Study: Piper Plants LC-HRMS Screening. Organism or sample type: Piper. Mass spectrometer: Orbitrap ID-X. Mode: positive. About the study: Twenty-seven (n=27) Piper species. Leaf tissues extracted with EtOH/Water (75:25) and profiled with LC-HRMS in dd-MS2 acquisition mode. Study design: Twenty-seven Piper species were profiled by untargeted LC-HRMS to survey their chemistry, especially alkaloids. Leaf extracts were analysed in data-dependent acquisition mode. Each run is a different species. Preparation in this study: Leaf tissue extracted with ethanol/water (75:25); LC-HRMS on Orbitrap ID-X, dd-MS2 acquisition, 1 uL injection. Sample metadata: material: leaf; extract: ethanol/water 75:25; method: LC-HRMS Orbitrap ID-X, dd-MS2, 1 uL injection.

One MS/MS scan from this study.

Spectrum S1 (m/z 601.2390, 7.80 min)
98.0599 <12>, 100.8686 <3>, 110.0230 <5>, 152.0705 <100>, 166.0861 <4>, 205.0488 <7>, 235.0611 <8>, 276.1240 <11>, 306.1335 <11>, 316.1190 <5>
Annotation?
Ion formula probably C30H37N2O11+. This ion alone may not settle the call.
Assigned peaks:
98.0599 = C5H8NO+
110.0230 = C5H4NO2+
152.0705 = C8H10NO2+
166.0861 = C9H12NO2+
205.0488 = C11H9O4+
306.1335 = C16H20NO5+
